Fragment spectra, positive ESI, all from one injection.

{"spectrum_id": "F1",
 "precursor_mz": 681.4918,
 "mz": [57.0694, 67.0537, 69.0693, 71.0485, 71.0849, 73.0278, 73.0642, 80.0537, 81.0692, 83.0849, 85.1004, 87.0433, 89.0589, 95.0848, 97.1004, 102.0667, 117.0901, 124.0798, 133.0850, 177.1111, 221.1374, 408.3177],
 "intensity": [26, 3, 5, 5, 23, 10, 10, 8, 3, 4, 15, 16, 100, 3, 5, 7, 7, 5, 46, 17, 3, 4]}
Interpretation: Formula candidates: C39H69O9+, score 0.61. The first would be C39H68O9 as [M+H]+. Assuming C39H69O9+: peaks explained: 117.0901 C6H13O2+, 97.1004 C7H13+, 87.0433 C4H7O2+, 85.1004 C6H13+, 73.0642 C4H9O+, 73.0278 C3H5O2+, 71.0849 C5H11+, 71.0485 C4H7O+, 69.0693 C5H9+, 57.0694 C4H9+. Retention time: 14.8 min.

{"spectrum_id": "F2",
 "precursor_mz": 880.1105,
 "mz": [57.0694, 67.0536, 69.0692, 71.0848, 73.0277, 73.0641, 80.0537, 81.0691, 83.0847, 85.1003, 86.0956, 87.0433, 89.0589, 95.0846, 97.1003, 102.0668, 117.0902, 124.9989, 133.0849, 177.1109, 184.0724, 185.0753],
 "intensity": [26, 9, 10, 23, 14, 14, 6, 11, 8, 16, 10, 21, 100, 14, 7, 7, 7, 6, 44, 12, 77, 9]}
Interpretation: By mass alone: 133.0849 C6H13O3+, 117.0902 C6H13O2+, 97.1003 C7H13+, 95.0846 C7H11+, 89.0589 C4H9O2+, 87.0433 C4H7O2+, 86.0956 C5H12N+, 85.1003 C6H13+, 83.0847 C6H11+, 81.0691 C6H9+, 73.0641 C4H9O+, 73.0277 C3H5O2+, 71.0848 C5H11+, 69.0692 C5H9+, 67.0536 C5H7+, 57.0694 C4H9+. Often a marker: 133.0849 (polyethylene glycol unit), 89.0589 (polyethylene glycol unit); isomers are possible. Retention time: 14.7 min.

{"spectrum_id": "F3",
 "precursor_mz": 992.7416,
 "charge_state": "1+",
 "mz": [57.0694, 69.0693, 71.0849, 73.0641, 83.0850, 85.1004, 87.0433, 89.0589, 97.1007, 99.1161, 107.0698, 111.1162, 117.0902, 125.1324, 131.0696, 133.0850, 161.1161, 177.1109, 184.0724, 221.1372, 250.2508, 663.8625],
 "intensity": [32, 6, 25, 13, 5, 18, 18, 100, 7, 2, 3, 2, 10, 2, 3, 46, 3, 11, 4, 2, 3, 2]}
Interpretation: [M+NH4]+ of C50H102O17; a weak lead is CCCCCCCCCCCCCCCCCCOCCOCCOCCOCCOCCOCCOCCOCCOCCOCCOCCOCCOCCOCCOCCOCCO or something close to it. Estimated probability 0.52. Retention time: 15.0 min.
Peak assignments: 57.0694 C4H9+; 69.0693 C5H9+; 71.0849 C5H11+; 73.0641 C4H9O+; 83.0850 C6H11+; 85.1004 C6H13+; 87.0433 C4H7O2+; 89.0589 C4H9O2+; 97.1007 C7H13+; 117.0902 C6H13O2+; 133.0850 C6H13O3+; 177.1109 C8H17O4+
Candidates for C50H102O17 [M+NH4]+, with the chance of each: CCCCCCCCCCCCCCCCCCOCCOCCOCCOCCOCCOCCOCCOCCOCCOCCOCCOCCOCCOCCOCCOCCO, p=0.40; CC(C)CCCCCCCCCCCCCCCOCCOCCOCCOCCOCCOCCOCCOCCOCCOCCOCCOCCOCCOCCOCCOCCO, p=0.07; other, p=0.53

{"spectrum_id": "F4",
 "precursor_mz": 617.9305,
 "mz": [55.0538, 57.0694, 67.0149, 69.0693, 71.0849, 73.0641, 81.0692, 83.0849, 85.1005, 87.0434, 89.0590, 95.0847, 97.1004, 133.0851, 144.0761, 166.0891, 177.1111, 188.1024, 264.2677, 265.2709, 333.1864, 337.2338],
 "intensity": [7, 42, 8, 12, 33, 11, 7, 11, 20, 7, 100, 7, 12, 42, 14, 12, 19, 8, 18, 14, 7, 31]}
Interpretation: By mass alone: 144.0761 C5H10N3O2+, 133.0851 C6H13O3+, 97.1004 C7H13+, 95.0847 C7H11+, 89.0590 C4H9O2+, 87.0434 C4H7O2+, 85.1005 C6H13+, 83.0849 C6H11+, 81.0692 C6H9+, 73.0641 C4H9O+, 71.0849 C5H11+, 69.0693 C5H9+, 57.0694 C4H9+, 55.0538 C4H7+. Often a marker: 133.0851 (polyethylene glycol unit), 89.0590 (polyethylene glycol unit); isomers are possible. Retention time: 14.9 min.

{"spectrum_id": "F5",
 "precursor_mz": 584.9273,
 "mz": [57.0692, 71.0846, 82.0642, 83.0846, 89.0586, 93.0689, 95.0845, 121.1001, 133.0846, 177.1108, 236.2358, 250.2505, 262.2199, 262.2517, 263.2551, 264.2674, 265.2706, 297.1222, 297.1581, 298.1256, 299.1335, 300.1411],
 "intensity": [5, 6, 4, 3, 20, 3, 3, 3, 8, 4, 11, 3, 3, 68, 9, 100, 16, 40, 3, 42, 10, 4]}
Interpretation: By mass alone: 133.0846 C6H13O3+, 89.0586 C4H9O2+, 71.0846 C5H11+. Often a marker: 89.0586 (polyethylene glycol unit); isomers are possible. Retention time: 15.0 min.

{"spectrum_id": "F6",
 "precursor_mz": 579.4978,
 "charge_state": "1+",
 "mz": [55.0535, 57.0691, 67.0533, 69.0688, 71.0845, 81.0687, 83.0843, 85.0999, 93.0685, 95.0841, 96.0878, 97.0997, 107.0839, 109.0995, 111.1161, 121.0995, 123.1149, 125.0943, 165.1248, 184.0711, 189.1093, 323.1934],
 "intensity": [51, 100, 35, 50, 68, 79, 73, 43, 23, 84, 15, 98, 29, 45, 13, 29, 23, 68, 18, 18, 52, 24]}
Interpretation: By mass alone: 111.1161 C8H15+, 81.0687 C6H9+, 71.0845 C5H11+, 69.0688 C5H9+, 67.0533 C5H7+, 57.0691 C4H9+, 55.0535 C4H7+. Retention time: 15.0 min.

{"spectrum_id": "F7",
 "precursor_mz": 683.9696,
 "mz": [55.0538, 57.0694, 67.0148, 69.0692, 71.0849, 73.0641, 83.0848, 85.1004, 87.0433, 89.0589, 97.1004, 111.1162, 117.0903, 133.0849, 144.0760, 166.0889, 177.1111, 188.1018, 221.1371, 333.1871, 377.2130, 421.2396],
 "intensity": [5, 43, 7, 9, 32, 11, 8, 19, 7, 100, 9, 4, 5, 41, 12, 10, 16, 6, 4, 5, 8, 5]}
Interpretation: By mass alone: 144.0760 C5H10N3O2+, 133.0849 C6H13O3+, 97.1004 C7H13+, 89.0589 C4H9O2+, 87.0433 C4H7O2+, 85.1004 C6H13+, 83.0848 C6H11+, 73.0641 C4H9O+, 71.0849 C5H11+, 69.0692 C5H9+, 57.0694 C4H9+. Often a marker: 133.0849 (polyethylene glycol unit), 89.0589 (polyethylene glycol unit); isomers are possible. Retention time: 14.8 min.

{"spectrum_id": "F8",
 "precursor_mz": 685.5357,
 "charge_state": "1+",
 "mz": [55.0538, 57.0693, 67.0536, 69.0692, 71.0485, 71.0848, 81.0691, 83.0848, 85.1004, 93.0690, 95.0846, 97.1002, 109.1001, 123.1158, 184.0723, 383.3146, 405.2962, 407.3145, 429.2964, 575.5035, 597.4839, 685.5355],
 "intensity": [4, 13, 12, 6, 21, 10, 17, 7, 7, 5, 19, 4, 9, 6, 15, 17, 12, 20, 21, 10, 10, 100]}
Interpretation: By mass alone: 123.1158 C9H15+, 109.1001 C8H13+, 97.1002 C7H13+, 95.0846 C7H11+, 93.0690 C7H9+, 85.1004 C6H13+, 83.0848 C6H11+, 81.0691 C6H9+, 71.0848 C5H11+, 71.0485 C4H7O+, 69.0692 C5H9+, 67.0536 C5H7+, 57.0693 C4H9+, 55.0538 C4H7+. Retention time: 14.9 min.

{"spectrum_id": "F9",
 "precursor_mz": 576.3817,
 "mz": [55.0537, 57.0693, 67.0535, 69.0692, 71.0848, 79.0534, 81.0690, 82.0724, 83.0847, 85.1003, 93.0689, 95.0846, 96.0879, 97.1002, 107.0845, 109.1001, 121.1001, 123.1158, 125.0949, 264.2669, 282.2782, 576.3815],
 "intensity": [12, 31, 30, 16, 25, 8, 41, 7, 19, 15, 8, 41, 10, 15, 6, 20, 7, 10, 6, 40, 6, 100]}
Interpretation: Formula candidates: C40H50NO2+, score 0.31. By mass alone: 125.0949 C8H13O+, 123.1158 C9H15+, 121.1001 C9H13+, 109.1001 C8H13+, 107.0845 C8H11+, 97.1002 C7H13+, 95.0846 C7H11+, 93.0689 C7H9+, 85.1003 C6H13+, 83.0847 C6H11+, 81.0690 C6H9+, 79.0534 C6H7+, 71.0848 C5H11+, 69.0692 C5H9+, 67.0535 C5H7+, 57.0693 C4H9+, 55.0537 C4H7+. Retention time: 15.0 min.

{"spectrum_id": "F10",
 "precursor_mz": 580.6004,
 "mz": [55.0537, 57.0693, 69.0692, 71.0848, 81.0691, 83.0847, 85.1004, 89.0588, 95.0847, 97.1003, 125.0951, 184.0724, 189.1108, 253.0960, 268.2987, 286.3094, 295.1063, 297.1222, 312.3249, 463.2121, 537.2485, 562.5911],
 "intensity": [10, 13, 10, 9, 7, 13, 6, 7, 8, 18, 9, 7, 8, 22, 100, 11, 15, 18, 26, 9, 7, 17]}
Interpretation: Ion formula probably C38H78NO2+. Estimated probability 0.89. Retention time: 14.7 min.
Peak assignments: 55.0537 C4H7+; 57.0693 C4H9+; 69.0692 C5H9+; 71.0848 C5H11+; 81.0691 C6H9+; 83.0847 C6H11+; 85.1004 C6H13+; 95.0847 C7H11+; 97.1003 C7H13+; 125.0951 C8H13O+; 268.2987 C18H38N+; 312.3249 C20H42NO+
Candidates for C38H77NO2 [M+H]+, with the chance of each: N-[(2S,3R)-3-hydroxyoctadecan-2-yl]icosanamide, CCCCCCCCCCCCCCCCCCCC(=O)NC(C)C(O)CCCCCCCCCCCCCCC, p=0.15; other, p=0.85

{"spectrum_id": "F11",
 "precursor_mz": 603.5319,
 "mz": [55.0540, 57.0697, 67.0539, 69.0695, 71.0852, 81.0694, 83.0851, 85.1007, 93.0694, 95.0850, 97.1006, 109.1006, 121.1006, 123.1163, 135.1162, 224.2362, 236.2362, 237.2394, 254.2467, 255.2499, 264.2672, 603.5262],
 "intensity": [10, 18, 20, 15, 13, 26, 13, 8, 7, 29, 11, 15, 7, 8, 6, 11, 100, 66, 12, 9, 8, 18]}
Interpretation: Ion formula probably C39H71O4+. The call may need more than this one scan. Much of the strong signal is not assigned to this ion. Retention time: 14.7 min.

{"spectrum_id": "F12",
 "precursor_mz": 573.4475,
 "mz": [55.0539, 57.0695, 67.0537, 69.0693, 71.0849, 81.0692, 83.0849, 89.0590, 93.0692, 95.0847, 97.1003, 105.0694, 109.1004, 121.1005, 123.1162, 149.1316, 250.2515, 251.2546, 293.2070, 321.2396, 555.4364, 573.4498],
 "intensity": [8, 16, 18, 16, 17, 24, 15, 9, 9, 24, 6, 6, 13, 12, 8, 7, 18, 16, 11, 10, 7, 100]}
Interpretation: Losses from the precursor: H2O to 555.4364. By mass alone: 149.1316 C11H17+, 123.1162 C9H15+, 121.1005 C9H13+, 109.1004 C8H13+, 105.0694 C8H9+, 97.1003 C7H13+, 95.0847 C7H11+, 93.0692 C7H9+, 89.0590 C4H9O2+, 83.0849 C6H11+, 81.0692 C6H9+, 71.0849 C5H11+, 69.0693 C5H9+, 67.0537 C5H7+, 57.0695 C4H9+, 55.0539 C4H7+. Often a marker: 89.0590 (polyethylene glycol unit); isomers are possible. Retention time: 15.0 min.

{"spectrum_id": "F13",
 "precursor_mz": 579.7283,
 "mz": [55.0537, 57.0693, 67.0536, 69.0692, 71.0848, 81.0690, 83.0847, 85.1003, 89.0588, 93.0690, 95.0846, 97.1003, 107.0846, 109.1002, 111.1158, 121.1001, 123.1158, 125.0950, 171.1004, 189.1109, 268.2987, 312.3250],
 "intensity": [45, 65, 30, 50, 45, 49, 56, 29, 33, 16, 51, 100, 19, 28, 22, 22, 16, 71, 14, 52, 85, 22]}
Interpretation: By mass alone: 171.1004 C9H15O3+, 125.0950 C8H13O+, 123.1158 C9H15+, 121.1001 C9H13+, 111.1158 C8H15+, 109.1002 C8H13+, 107.0846 C8H11+, 97.1003 C7H13+, 95.0846 C7H11+, 93.0690 C7H9+, 89.0588 C4H9O2+, 85.1003 C6H13+, 83.0847 C6H11+, 81.0690 C6H9+, 71.0848 C5H11+, 69.0692 C5H9+, 67.0536 C5H7+, 57.0693 C4H9+, 55.0537 C4H7+. Often a marker: 89.0588 (polyethylene glycol unit); isomers are possible. Retention time: 14.7 min.

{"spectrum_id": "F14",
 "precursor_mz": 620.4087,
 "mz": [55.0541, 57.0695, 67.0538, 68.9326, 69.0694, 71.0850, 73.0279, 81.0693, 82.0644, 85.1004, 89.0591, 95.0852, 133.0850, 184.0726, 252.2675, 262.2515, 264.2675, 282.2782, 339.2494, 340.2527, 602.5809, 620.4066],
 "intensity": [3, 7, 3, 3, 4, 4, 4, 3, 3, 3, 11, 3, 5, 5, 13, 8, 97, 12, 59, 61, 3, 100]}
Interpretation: By mass alone: 89.0591 C4H9O2+, 57.0695 C4H9+. Retention time: 14.9 min.

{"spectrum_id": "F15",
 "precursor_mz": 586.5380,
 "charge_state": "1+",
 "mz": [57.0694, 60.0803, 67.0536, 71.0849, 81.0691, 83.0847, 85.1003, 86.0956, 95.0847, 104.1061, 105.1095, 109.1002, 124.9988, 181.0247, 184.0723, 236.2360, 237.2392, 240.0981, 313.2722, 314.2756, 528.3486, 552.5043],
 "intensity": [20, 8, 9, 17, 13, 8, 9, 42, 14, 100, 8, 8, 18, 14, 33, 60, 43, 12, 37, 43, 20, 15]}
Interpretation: By mass alone: 109.1002 C8H13+, 104.1061 C5H14NO+, 95.0847 C7H11+, 86.0956 C5H12N+, 85.1003 C6H13+, 83.0847 C6H11+, 81.0691 C6H9+, 71.0849 C5H11+, 67.0536 C5H7+, 60.0803 C3H10N+, 57.0694 C4H9+. Often a marker: 104.1061 (choline); isomers are possible. Retention time: 14.7 min.

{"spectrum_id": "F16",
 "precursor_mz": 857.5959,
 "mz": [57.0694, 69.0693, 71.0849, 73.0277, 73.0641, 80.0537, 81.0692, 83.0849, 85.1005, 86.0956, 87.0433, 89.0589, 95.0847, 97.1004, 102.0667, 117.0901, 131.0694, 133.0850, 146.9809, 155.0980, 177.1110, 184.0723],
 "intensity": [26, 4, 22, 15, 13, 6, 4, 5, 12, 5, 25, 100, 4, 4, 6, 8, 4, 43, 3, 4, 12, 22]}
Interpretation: Ion formula probably C46H86N2O10P+. Another ion of the same compound would help confirm this. Estimated probability 0.50. Retention time: 14.7 min.
Peak assignments: 57.0694 C4H9+; 69.0693 C5H9+; 71.0849 C5H11+; 73.0277 C3H5O2+; 73.0641 C4H9O+; 83.0849 C6H11+; 85.1005 C6H13+; 86.0956 C5H12N+; 87.0433 C4H7O2+; 117.0901 C6H13O2+; 131.0694 C6H11O3+; 184.0723 C5H15NO4P+

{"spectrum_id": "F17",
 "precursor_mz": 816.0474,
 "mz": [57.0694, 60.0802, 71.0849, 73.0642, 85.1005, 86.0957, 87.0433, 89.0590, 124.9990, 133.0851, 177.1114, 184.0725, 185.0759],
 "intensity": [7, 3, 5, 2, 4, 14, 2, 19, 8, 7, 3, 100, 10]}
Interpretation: By mass alone: 133.0851 C6H13O3+, 89.0590 C4H9O2+, 86.0957 C5H12N+, 71.0849 C5H11+, 57.0694 C4H9+. Often a marker: 89.0590 (polyethylene glycol unit); isomers are possible. Retention time: 14.7 min.

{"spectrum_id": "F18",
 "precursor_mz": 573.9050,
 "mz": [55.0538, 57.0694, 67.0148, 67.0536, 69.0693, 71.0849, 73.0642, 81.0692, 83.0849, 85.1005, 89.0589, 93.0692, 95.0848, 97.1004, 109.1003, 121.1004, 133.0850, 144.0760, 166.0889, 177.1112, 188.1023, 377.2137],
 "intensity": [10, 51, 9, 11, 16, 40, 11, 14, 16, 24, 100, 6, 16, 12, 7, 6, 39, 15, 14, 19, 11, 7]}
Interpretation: By mass alone: 144.0760 C5H10N3O2+, 133.0850 C6H13O3+, 121.1004 C9H13+, 109.1003 C8H13+, 97.1004 C7H13+, 95.0848 C7H11+, 93.0692 C7H9+, 89.0589 C4H9O2+, 85.1005 C6H13+, 83.0849 C6H11+, 81.0692 C6H9+, 73.0642 C4H9O+, 71.0849 C5H11+, 69.0693 C5H9+, 67.0536 C5H7+, 57.0694 C4H9+, 55.0538 C4H7+. Often a marker: 133.0850 (polyethylene glycol unit), 89.0589 (polyethylene glycol unit); isomers are possible. Retention time: 14.9 min.

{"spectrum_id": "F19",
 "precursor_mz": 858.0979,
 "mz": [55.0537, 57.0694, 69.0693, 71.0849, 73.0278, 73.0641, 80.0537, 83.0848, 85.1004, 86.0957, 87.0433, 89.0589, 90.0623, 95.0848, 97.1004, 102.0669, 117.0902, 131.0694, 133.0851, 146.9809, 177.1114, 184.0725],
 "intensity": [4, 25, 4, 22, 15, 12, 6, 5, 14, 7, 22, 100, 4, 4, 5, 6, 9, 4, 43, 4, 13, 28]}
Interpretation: By mass alone: 133.0851 C6H13O3+, 117.0902 C6H13O2+, 97.1004 C7H13+, 89.0589 C4H9O2+, 87.0433 C4H7O2+, 86.0957 C5H12N+, 85.1004 C6H13+, 83.0848 C6H11+, 73.0641 C4H9O+, 73.0278 C3H5O2+, 71.0849 C5H11+, 57.0694 C4H9+. Often a marker: 133.0851 (polyethylene glycol unit), 89.0589 (polyethylene glycol unit); isomers are possible. Retention time: 14.7 min.

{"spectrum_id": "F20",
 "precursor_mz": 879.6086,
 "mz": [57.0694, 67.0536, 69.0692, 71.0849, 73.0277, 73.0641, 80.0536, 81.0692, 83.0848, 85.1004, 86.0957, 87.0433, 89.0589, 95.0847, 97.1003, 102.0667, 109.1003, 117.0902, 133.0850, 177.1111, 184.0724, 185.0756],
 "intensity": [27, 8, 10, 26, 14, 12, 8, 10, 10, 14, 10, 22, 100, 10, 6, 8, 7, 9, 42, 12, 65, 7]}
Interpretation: By mass alone: 133.0850 C6H13O3+, 117.0902 C6H13O2+, 109.1003 C8H13+, 97.1003 C7H13+, 95.0847 C7H11+, 89.0589 C4H9O2+, 87.0433 C4H7O2+, 86.0957 C5H12N+, 85.1004 C6H13+, 83.0848 C6H11+, 81.0692 C6H9+, 73.0641 C4H9O+, 73.0277 C3H5O2+, 71.0849 C5H11+, 69.0692 C5H9+, 67.0536 C5H7+, 57.0694 C4H9+. Often a marker: 133.0850 (polyethylene glycol unit), 89.0589 (polyethylene glycol unit); isomers are possible. Retention time: 14.7 min.

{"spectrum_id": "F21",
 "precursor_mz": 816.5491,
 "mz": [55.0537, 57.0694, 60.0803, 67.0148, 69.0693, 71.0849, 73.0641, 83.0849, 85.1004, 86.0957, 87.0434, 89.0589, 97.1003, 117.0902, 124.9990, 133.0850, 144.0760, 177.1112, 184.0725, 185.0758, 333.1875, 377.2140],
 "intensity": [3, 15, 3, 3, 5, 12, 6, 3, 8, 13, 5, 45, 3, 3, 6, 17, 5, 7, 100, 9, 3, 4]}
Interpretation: Ion formula probably C45H80NNaO8P+. Another ion of the same compound would help confirm this. Estimated probability 0.57. Retention time: 14.7 min.
Peak assignments: 57.0694 C4H9+; 69.0693 C5H9+; 71.0849 C5H11+; 73.0641 C4H9O+; 85.1004 C6H13+; 86.0957 C5H12N+; 87.0434 C4H7O2+

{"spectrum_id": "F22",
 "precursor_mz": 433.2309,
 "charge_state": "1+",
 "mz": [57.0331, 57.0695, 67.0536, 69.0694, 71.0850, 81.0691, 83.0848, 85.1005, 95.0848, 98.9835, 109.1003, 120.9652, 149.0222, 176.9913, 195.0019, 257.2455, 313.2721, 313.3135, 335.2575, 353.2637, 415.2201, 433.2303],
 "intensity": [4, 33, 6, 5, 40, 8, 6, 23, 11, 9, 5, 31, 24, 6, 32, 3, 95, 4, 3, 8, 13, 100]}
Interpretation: The ion is C19H39NaO7P+. Estimated probability 1.00. Retention time: 15.0 min.
Peak assignments: 57.0331 C3H5O+; 57.0695 C4H9+; 67.0536 C5H7+; 69.0694 C5H9+; 71.0850 C5H11+; 81.0691 C6H9+; 83.0848 C6H11+; 85.1005 C6H13+; 95.0848 C7H11+; 109.1003 C8H13+; 149.0222 C8H5O3+; 176.9913 C3H7NaO5P+; 195.0019 C3H9NaO6P+; 353.2637 C19H38NaO4+ (HPO3 lost); 415.2201 C19H37NaO6P+ (H2O lost); 433.2303 C19H39NaO7P+ precursor

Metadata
Source: Homo sapiens
MS platform: Orbitrap Fusion Lumos
Group: suite 1 material A
Extract: cold ethanol protein precipitation
Method: C18 HSS T3, positive mode
Material: plasma (NIST RM 8231 suite)
Dataset: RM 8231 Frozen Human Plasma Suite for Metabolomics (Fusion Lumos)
